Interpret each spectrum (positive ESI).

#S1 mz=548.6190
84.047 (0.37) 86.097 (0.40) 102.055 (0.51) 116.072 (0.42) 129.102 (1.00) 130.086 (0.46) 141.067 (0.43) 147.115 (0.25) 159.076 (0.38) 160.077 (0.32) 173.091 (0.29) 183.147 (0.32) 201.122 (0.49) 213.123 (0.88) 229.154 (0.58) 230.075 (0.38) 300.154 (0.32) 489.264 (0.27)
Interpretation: Fragments with one fitting formula: 116.072 C5H10NO2+, 102.055 C4H8NO2+, 86.097 C5H12N+. It comes off at 4.3 min.

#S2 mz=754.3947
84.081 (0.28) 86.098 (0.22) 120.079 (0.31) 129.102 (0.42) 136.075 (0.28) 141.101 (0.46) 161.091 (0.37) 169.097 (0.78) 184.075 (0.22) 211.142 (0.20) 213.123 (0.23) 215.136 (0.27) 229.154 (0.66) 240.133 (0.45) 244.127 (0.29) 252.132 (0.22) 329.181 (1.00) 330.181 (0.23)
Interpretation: Fragments with one fitting formula: 161.091 C6H13N2O3+, 86.098 C5H12N+, 84.081 C5H10N+. It comes off at 4.4 min.

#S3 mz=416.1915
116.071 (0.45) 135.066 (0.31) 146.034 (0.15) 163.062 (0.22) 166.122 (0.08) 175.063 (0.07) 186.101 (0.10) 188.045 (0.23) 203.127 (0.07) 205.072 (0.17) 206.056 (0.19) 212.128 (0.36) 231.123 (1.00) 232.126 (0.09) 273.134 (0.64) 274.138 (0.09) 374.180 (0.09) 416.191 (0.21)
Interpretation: Fragments with one fitting formula: 116.071 C5H10NO2+. It comes off at 4.4 min.

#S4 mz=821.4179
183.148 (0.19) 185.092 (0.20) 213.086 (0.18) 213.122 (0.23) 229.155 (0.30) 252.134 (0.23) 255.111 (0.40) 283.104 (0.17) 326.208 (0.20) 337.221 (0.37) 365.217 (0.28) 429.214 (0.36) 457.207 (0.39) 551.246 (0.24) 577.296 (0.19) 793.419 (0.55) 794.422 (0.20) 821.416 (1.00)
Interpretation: C41H57N8O10+; most likely C41H56N8O10 as [M+H]+. No structure assigned. This scan alone may not settle the call. (p = 0.73). It comes off at 4.4 min.
Fragment ions: 183.148 C10H19N2O+ | 185.092 C8H13N2O3+ | 252.134 C12H18N3O3+ | 793.419 C40H57N8O9+ (loss of CO) | 821.416 precursor

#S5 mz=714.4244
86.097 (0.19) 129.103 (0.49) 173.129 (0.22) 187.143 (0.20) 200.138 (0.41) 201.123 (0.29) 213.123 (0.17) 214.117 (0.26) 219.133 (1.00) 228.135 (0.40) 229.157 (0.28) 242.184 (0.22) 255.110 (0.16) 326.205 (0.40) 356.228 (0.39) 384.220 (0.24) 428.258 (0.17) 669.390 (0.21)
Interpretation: Fragments with one fitting formula: 86.097 C5H12N+. It comes off at 4.5 min.

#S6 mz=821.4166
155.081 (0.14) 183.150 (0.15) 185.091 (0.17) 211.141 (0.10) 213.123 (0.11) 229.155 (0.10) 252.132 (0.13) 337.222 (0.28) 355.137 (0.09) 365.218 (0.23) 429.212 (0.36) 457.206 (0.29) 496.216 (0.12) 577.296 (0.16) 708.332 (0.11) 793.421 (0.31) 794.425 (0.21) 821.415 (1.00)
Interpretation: C41H57N8O10+; most likely C41H56N8O10 as [M+H]+. No structure assigned. (p = 0.79). It comes off at 4.5 min.
Fragment ions: 155.081 C7H11N2O2+ | 183.150 C10H19N2O+ | 229.155 C11H21N2O3+ | 793.421 C40H57N8O9+ (loss of CO) | 821.415 precursor

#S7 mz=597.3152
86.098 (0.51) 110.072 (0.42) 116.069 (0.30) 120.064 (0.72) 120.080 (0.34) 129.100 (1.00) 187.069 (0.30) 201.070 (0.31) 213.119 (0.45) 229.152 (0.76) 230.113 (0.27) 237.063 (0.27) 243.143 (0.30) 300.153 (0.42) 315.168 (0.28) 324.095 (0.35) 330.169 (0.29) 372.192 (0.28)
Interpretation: Fragments with one fitting formula: 120.064 C4H10NO3+, 116.069 C5H10NO2+, 86.098 C5H12N+. It comes off at 4.5 min.

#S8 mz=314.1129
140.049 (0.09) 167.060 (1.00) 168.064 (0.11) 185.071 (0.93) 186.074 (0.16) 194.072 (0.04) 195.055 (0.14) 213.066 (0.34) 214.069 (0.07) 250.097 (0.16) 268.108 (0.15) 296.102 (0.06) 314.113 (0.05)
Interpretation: [M+H]+ of C16H15N3O4; best candidate, uncertain: CC(O)C(NC(=O)c1cc2c(cn1)[nH]c1ccccc12)C(=O)O. (p = 0.61). It comes off at 4.6 min.
Fragment ions: 140.049 C10H6N+ | 167.060 C11H7N2+ | 185.071 C11H9N2O+ | 194.072 C12H8N3+ | 195.055 C12H7N2O+ | 213.066 C12H9N2O2+ | 250.097 C15H12N3O+ (loss of CH2O2 + H2O) | 268.108 C15H14N3O2+ (loss of CH2O2) | 296.102 C16H14N3O3+ (loss of H2O) | 314.113 precursor
Candidates for C16H15N3O4 [M+H]+, with the chance of each: CC(O)C(NC(=O)c1cc2c(cn1)[nH]c1ccccc12)C(=O)O 0.61 | CC(O)C(NC(=O)c1nccc2c1[nH]c1ccccc12)C(=O)O (in silico) 0.04 | other 0.35

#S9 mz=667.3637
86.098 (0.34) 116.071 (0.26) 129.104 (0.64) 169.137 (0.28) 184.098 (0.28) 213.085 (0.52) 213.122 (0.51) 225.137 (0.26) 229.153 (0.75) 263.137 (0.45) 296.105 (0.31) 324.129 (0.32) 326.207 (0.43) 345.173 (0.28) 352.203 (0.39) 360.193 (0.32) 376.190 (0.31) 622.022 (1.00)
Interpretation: Best ion formula, uncertain: C34H48N7O7+. What was isolated is the M+1 isotope of that ion. (p = 0.68). It comes off at 4.7 min.

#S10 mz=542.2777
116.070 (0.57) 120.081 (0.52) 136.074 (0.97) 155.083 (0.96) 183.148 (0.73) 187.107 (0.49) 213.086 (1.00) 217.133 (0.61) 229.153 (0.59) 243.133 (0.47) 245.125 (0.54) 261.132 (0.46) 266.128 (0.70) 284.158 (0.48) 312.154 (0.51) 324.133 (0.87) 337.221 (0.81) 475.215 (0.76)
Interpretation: Fragments with one fitting formula: 116.070 C5H10NO2+. It comes off at 4.7 min.

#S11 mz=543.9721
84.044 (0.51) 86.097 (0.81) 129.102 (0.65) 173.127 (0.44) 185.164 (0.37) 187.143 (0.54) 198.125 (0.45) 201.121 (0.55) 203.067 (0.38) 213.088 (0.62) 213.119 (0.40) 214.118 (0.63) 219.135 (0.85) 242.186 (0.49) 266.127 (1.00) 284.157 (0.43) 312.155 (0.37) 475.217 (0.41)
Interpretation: Fragments with one fitting formula: 86.097 C5H12N+. It comes off at 4.9 min.

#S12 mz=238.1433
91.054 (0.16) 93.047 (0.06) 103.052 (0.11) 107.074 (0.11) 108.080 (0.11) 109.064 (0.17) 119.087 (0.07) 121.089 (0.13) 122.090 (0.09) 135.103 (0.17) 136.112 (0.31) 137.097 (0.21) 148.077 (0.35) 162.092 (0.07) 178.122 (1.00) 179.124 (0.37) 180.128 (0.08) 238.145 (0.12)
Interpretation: Best ion formula, uncertain: C13H20NO3+. (p = 0.60). It comes off at 5.1 min.
Fragment ions: 91.054 C7H7+ | 108.080 C7H10N+ | 109.064 C7H9O+ | 119.087 C9H11+ | 135.103 C6H15O3+ | 136.112 C9H14N+ | 137.097 C9H13O+ | 148.077 C9H10NO+ (loss of C4H10O2) | 162.092 C10H12NO+ (loss of C3H8O2) | 178.122 C11H16NO+ (loss of C2H4O2) | 238.145 precursor

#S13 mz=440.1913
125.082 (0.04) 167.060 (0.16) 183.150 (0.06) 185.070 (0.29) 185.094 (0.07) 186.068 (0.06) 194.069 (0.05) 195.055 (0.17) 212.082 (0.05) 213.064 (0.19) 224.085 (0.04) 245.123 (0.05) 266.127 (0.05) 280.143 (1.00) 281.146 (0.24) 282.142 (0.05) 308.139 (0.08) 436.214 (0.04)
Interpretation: C22H26N5O5+; most likely C22H25N5O5 as [M+H]+. No structure assigned. (p = 0.75). It comes off at 5.1 min.
Fragment ions: 125.082 C5H9N4+ | 167.060 C11H7N2+ | 183.150 C10H19N2O+ | 185.070 C11H9N2O+ | 185.094 C8H13N2O3+ | 195.055 C12H7N2O+ | 212.082 C12H10N3O+ | 245.123 C9H17N4O4+ | 282.142 C13H20N3O4+
Candidates for C22H25N5O5 [M+H]+, with the chance of each: CC(C)CC(NC(=O)c1cc2c(cn1)[nH]c1ccccc12)C(=O)NC(CC(N)=O)C(=O)O (in silico) 0.18 | other 0.82

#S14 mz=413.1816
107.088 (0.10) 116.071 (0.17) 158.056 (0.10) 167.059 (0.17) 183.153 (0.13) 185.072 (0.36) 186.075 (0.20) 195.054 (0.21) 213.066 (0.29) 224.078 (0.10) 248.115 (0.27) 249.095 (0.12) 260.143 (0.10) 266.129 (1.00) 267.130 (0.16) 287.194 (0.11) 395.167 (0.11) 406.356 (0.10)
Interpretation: Tentatively CC(C)C(NC(=O)c1cc2c(cn1)[nH]c1ccccc12)C(=O)NC(C(=O)O)C(C)O or a related isomer (C21H24N4O5, [M+H]+). This scan alone may not settle the call. (p = 0.69). It comes off at 5.1 min.
Fragment ions: 116.071 C5H10NO2+ | 158.056 C5H8N3O3+ | 167.059 C11H7N2+ | 185.072 C11H9N2O+ | 195.054 C12H7N2O+ | 213.066 C12H9N2O2+ | 260.143 C19H18N+ | 266.129 C16H16N3O+ | 395.167 C21H23N4O4+ (loss of H2O)
Candidates for C21H24N4O5 [M+H]+, with the chance of each: CC(C)C(NC(=O)c1cc2c(cn1)[nH]c1ccccc12)C(=O)NC(C(=O)O)C(C)O 0.69 | other 0.31

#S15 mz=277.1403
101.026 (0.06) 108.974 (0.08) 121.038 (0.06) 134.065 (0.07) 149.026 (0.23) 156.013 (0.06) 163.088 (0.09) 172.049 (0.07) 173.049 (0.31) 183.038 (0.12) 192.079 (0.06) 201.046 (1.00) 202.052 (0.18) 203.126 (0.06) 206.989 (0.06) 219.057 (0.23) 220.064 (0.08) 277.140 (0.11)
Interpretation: Best ion formula, uncertain: C14H22NaO4+. This ion alone may not settle the call. Much of the strong signal is not assigned to this ion. It comes off at 5.1 min.

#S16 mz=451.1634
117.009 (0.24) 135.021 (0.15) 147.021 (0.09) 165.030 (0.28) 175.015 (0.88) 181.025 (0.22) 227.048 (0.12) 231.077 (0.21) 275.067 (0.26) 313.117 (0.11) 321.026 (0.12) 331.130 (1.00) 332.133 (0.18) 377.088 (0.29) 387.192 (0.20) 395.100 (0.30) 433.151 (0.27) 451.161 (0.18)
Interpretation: Best ion formula, uncertain: C19H33O8P2+. (p = 0.61). It comes off at 5.2 min.
Fragment ions: 135.021 C4H8O3P+ | 165.030 C5H10O4P+ | 175.015 C6H8O4P+ | 181.025 C5H10O5P+ | 231.077 C10H16O4P+ | 313.117 C15H22O5P+ | 321.026 C11H15O7P2+ | 377.088 C15H23O7P2+ (loss of C4H10O) | 395.100 C15H25O8P2+ (loss of C4H8) | 433.151 C19H31O7P2+ (loss of H2O) | 451.161 precursor

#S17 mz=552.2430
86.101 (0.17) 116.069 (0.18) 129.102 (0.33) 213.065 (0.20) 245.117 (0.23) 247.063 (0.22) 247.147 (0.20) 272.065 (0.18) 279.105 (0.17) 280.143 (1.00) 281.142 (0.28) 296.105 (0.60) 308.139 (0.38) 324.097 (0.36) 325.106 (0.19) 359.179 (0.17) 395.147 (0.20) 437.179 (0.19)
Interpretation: Fragments with one fitting formula: 116.069 C5H10NO2+. It comes off at 5.4 min.

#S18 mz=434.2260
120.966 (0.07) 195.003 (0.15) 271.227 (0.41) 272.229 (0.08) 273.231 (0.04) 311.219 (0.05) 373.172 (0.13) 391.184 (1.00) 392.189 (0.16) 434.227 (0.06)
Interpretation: Likely the lipid LPE 13:0 (C18H38NO7P, [M+Na]+). (p = 0.81). It comes off at 5.6 min.
Fragment ions: 195.003 C3H9NaO6P+ | 271.227 C16H31O3+ | 311.219 C16H32NaO4+ | 373.172 C16H31NaO6P+ (loss of C2H7NO) | 391.184 C16H33NaO7P+ (loss of C2H5N) | 434.227 precursor

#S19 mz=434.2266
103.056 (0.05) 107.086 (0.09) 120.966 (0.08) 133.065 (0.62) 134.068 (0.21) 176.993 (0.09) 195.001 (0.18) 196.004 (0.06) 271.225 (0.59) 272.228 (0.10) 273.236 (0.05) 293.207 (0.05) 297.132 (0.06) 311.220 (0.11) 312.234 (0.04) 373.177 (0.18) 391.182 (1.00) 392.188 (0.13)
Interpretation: Likely the lipid LPE 13:0 (C18H38NO7P, [M+Na]+). (p = 0.75). It comes off at 5.6 min.
Fragment ions: 103.056 C8H7+ | 107.086 C8H11+ | 133.065 C9H9O+ | 271.225 C16H31O3+ | 293.207 C16H30NaO3+ | 311.220 C16H32NaO4+ | 373.177 C16H31NaO6P+ (loss of C2H7NO) | 391.182 C16H33NaO7P+ (loss of C2H5N)

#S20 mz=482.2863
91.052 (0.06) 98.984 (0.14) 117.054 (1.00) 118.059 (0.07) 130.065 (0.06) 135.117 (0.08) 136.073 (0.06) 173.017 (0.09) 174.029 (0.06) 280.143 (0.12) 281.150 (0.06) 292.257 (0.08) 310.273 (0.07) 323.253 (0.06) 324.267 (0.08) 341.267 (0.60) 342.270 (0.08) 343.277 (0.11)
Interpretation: Composition C22H45NO8P+; not identified further. Likely class: Glycerophospholipids. This scan alone may not settle the call. (p = 0.94). It comes off at 5.7 min.
Fragment ions: 98.984 H4O4P+ | 117.054 C5H9O3+ | 130.065 C9H8N+ | 135.117 C10H15+ | 281.150 C12H26O5P+ | 310.273 C19H36NO2+ | 324.267 C16H39NO3P+ | 341.267 C20H37O4+

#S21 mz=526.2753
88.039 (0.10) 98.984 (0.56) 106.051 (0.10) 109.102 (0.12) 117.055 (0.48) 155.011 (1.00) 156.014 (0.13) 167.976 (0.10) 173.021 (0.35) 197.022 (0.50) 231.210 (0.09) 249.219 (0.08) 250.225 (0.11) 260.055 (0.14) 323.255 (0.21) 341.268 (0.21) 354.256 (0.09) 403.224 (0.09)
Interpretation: Fragments with one fitting formula: 88.039 C3H6NO2+. Formula candidates: C23H45NO10P+, score 0.16. It comes off at 5.7 min.

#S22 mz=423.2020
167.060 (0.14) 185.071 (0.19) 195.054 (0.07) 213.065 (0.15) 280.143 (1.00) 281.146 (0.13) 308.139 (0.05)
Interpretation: Tentatively CC(C)CC(NC(=O)c1cc2c(cn1)[nH]c1ccccc12)C(=O)N1CCCC1C(=O)O or a related isomer (C23H26N4O4, [M+H]+). (p = 0.67). It comes off at 5.8 min.
Fragment ions: 167.060 C11H7N2+ | 185.071 C11H9N2O+ | 195.054 C12H7N2O+ | 213.065 C12H9N2O2+ | 280.143 C17H18N3O+ | 308.139 C18H18N3O2+
Candidates for C23H26N4O4 [M+H]+, with the chance of each: CC(C)CC(NC(=O)c1cc2c(cn1)[nH]c1ccccc12)C(=O)N1CCCC1C(=O)O 0.67 | CCC(C)C(NC(=O)c1cc2c(cn1)[nH]c1ccccc12)C(=O)N1CCCC1C(=O)O 0.06 | other 0.27

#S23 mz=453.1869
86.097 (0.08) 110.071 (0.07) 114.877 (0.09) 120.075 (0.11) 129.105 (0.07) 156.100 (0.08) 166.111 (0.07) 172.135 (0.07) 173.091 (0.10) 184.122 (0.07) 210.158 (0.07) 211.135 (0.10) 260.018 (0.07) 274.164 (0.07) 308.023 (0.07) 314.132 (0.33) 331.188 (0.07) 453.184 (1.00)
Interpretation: Formula candidates: C22H30KN4O4+, score 0.67. The first would be C22H30N4O4 as [M+K]+. Assuming C22H30KN4O4+: main product ions: 210.158 C11H20N3O+, 184.122 C7H19KN3+, 173.091 C7H13N2O3+, 172.135 C9H18NO2+, 120.075 C3H10N3O2+, 110.071 C5H8N3+, 86.097 C5H12N+. It comes off at 5.9 min.

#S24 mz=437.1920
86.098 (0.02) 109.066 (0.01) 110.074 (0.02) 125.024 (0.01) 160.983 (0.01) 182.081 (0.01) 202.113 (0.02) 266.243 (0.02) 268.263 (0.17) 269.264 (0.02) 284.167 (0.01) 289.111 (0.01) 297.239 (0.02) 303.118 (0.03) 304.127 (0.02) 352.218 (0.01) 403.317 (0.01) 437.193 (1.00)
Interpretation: Fragments with one fitting formula: 86.098 C5H12N+. It comes off at 5.9 min.

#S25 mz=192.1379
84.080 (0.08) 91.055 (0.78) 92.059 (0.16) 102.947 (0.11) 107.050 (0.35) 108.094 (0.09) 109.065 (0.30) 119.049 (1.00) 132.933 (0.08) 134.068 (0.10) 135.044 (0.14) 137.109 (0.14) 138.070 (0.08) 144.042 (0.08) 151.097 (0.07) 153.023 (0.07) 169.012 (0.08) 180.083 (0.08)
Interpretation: Composition C12H18NO+; not identified further. This scan alone may not settle the call. (p = 0.98). It comes off at 5.9 min.
Fragment ions: 84.080 C5H10N+ | 91.055 C7H7+ | 107.050 C7H7O+ (loss of C5H11N) | 109.065 C7H9O+ (loss of C5H9N) | 119.049 C8H7O+ (loss of C4H11N)

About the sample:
Source given for the study: environmental samples
Acquired on: maXis
Study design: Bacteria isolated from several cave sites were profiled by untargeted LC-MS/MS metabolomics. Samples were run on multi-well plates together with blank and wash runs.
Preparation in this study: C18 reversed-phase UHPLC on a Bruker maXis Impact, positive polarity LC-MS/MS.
Setting: cave
Material: bacterial isolate
Data set: Cave Bacteria Metabolic Profiling
Keywords: Cave Bacteria
